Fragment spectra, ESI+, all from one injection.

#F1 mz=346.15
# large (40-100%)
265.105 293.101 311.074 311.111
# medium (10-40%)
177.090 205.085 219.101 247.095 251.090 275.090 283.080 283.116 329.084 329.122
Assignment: No confident formula. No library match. Retention 2.6 min.

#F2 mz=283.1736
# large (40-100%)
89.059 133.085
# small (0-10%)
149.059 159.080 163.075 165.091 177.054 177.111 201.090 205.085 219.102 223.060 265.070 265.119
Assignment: Small ions: 133.085 C6H13O3+, 89.059 C4H9O2+. Often a marker: 133.085 (polyethylene glycol unit), 89.059 (polyethylene glycol unit); isomers are possible. No confident formula. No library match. Retention 2.6 min.

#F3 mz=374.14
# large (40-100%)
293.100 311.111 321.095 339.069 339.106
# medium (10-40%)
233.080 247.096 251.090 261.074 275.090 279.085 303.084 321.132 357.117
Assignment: Probably not a sample metabolite as such: calcium adduct ion, CaC16H29NO4Cl+. (p = 0.71). Retention 2.6 min.

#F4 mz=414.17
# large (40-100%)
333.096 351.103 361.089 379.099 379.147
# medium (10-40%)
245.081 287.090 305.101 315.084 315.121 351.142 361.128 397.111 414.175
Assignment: No confident formula. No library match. Retention 2.6 min.

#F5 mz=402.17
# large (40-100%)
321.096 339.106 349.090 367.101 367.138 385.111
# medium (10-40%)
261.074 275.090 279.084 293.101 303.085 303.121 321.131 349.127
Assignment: Probably not a sample metabolite as such: calcium adduct ion, CaC18H33NO4Cl+. (p = 0.59). Retention 2.6 min.

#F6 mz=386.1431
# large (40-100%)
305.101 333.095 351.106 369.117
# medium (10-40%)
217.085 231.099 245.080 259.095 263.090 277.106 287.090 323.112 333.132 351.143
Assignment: No confident formula. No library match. Retention 2.6 min.

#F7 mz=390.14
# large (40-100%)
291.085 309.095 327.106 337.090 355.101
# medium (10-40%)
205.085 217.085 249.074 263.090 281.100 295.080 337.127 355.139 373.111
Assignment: No confident formula. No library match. Retention 2.6 min.

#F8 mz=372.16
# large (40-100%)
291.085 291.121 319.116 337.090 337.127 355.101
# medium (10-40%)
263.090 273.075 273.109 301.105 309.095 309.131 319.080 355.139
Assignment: Probably not a sample metabolite as such: calcium adduct ion, CaC17H31NO3Cl+. (p = 0.62). Retention 2.7 min.

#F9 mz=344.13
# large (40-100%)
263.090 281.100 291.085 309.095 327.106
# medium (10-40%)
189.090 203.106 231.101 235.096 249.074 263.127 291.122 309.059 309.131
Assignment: No confident formula. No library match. Retention 2.7 min.

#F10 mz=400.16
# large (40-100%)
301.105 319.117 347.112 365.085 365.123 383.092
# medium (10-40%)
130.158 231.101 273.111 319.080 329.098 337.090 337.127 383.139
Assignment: Small ions: 130.158 C8H20N+. No confident formula. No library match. Retention 2.7 min.

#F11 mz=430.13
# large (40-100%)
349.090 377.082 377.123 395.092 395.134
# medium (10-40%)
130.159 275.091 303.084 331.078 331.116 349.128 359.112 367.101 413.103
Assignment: Small ions: 130.159 C8H20N+. No confident formula. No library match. Retention 2.7 min.

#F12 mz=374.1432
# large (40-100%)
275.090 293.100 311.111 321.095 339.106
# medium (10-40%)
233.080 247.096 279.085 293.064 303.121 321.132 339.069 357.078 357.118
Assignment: No confident formula. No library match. Retention 2.7 min.

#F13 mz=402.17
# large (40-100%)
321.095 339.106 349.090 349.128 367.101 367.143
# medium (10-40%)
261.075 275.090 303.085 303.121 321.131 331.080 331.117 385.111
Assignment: Probably not a sample metabolite as such: calcium adduct ion, CaC18H33NO4Cl+. (p = 0.59). Retention 2.7 min.

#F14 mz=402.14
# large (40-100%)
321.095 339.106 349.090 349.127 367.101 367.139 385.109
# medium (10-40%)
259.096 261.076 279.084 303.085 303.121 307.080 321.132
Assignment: Likely metal adduct ion. (p = 0.63). Retention 2.7 min.

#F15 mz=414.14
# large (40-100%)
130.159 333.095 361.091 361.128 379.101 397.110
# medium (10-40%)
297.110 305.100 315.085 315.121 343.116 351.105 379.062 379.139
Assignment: Small ions: 130.159 C8H20N+. No confident formula. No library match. Retention 2.7 min.

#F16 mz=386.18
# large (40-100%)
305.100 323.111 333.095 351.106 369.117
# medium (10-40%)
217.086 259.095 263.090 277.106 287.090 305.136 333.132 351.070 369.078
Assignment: No confident formula. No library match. Retention 2.7 min.

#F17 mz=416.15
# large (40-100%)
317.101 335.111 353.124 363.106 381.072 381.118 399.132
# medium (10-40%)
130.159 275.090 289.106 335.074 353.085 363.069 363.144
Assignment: Small ions: 130.159 C8H20N+. No confident formula. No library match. Retention 2.8 min.

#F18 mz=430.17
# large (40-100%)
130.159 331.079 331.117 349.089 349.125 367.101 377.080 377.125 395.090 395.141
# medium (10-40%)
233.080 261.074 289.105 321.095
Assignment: Small ions: 130.159 C8H20N+. No confident formula. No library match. Retention 2.8 min.

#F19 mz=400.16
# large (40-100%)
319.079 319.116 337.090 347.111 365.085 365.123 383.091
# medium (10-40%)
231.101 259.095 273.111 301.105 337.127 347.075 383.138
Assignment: No confident formula. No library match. Retention 2.8 min.

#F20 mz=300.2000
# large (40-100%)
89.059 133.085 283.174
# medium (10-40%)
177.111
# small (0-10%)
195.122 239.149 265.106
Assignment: Small ions: 89.059 C4H9O2+. Often a marker: 89.059 (polyethylene glycol unit); isomers are possible. No confident formula. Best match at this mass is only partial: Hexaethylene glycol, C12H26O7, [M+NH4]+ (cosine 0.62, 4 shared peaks). Retention 2.8 min.

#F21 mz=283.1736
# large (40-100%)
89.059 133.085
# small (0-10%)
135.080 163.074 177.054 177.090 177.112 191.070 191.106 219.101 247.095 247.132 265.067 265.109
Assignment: Small ions: 133.085 C6H13O3+, 89.059 C4H9O2+. Often a marker: 133.085 (polyethylene glycol unit), 89.059 (polyethylene glycol unit); isomers are possible. No confident formula. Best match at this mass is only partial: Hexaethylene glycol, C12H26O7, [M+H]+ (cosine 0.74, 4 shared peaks). Retention 2.8 min.

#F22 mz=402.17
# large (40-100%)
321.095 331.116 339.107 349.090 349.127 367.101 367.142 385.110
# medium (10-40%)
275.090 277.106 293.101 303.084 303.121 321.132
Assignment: Probably not a sample metabolite as such: calcium adduct ion, CaC18H33NO4Cl+. (p = 0.59). Retention 2.8 min.

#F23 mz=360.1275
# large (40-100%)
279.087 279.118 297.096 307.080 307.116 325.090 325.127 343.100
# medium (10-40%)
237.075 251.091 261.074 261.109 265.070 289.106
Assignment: No confident formula. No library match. Retention 2.8 min.

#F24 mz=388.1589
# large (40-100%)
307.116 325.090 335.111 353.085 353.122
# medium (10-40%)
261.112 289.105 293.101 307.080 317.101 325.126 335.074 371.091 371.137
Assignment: No confident formula. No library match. Retention 2.8 min.

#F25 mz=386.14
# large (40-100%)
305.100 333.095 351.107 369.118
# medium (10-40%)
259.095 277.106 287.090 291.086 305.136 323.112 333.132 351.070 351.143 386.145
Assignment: No confident formula. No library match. Retention 2.8 min.

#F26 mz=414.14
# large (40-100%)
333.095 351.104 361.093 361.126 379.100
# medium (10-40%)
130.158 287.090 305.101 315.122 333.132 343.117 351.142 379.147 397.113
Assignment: Small ions: 130.158 C8H20N+. No confident formula. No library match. Retention 2.8 min.

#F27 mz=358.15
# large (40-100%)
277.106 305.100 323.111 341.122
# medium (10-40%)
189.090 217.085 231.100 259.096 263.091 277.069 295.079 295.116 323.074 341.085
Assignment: No confident formula. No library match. Retention 2.8 min.

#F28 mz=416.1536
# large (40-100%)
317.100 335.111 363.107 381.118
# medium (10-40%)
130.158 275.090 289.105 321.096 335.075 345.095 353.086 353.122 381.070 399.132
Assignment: Small ions: 130.158 C8H20N+. No confident formula. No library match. Retention 2.8 min.

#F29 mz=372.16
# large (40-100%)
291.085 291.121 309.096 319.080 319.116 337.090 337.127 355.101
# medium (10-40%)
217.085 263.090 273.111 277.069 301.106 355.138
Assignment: Probably not a sample metabolite as such: calcium adduct ion, CaC17H31NO3Cl+. (p = 0.62). Retention 2.9 min.

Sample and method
Source given for the study: environmental samples
Acquired on: Q Exactive
Preparation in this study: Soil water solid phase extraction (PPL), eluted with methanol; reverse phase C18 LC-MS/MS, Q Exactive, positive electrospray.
Extract: solid phase extraction (PPL), methanol
Material: soil dissolved organic matter
Method: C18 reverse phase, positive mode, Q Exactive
Setting: Amazon rain-forest soil
Project: Soil DOM
